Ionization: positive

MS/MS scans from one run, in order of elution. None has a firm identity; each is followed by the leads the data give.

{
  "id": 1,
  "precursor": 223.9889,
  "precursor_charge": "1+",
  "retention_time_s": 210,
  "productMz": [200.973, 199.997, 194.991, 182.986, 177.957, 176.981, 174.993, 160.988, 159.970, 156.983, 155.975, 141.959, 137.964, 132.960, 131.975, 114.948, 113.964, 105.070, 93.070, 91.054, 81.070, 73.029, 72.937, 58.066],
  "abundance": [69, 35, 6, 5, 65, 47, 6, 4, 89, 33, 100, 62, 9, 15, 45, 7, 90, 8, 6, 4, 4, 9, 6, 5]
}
Likely inorganic or metal-containing ion.

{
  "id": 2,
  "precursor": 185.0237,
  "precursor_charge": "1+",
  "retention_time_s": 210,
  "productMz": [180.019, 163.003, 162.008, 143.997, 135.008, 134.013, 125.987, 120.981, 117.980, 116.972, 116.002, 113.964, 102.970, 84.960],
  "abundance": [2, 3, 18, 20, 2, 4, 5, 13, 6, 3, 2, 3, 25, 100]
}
Likely calcium adduct ion: CaC5H9N2O3+.

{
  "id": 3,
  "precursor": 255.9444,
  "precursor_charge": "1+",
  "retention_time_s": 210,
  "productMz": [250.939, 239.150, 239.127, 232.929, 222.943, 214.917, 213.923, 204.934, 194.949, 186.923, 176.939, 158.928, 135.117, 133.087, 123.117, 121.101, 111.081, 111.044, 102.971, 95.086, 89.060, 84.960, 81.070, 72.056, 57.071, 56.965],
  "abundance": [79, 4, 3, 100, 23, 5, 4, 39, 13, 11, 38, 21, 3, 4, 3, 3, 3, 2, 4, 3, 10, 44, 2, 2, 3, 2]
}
Likely inorganic or metal-containing ion.

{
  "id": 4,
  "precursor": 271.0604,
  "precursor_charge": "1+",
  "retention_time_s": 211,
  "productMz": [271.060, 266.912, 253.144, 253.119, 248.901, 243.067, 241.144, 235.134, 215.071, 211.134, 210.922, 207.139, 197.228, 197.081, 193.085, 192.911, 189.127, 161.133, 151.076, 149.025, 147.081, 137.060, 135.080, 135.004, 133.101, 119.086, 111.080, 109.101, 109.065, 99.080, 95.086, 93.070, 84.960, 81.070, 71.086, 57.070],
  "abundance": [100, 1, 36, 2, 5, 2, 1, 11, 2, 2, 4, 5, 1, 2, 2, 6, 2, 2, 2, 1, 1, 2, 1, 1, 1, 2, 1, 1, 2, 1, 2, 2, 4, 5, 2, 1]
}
Tentative composition C15H11O5+. Another ion of the same compound would help confirm this.

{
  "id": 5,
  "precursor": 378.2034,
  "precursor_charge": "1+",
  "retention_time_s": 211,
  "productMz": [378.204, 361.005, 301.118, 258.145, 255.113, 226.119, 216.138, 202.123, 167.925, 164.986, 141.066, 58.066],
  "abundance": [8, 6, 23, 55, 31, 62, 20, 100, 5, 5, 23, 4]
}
Fragments with one fitting formula: 141.066 C6H9N2O2+. Tentative formulas, best first: C19H28N3O5+, score 0.23.

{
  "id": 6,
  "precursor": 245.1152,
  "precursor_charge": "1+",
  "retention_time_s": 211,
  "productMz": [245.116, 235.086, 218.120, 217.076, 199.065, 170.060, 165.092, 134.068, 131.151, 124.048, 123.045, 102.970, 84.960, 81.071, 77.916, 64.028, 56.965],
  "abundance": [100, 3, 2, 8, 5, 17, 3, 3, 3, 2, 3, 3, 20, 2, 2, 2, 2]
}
Fragments with one fitting formula: 123.045 C7H7O2+, 81.071 C6H9+.

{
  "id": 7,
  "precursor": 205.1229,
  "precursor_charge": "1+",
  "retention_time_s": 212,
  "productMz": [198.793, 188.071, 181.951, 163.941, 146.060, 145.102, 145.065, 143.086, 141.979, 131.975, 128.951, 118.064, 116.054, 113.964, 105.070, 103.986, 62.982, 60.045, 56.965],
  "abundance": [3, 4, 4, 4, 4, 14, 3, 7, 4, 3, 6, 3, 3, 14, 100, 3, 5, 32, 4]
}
Neutral losses: C2H4O2 to 145.102. Fragments with one fitting formula: 145.102 C11H13+, 143.086 C11H11+, 105.070 C8H9+.

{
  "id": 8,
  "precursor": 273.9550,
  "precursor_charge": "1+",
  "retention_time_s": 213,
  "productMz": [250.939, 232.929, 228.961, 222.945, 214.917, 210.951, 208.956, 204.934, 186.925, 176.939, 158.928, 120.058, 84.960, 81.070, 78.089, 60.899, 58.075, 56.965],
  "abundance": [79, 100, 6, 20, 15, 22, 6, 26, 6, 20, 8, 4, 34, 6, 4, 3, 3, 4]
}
Likely inorganic or metal-containing ion.
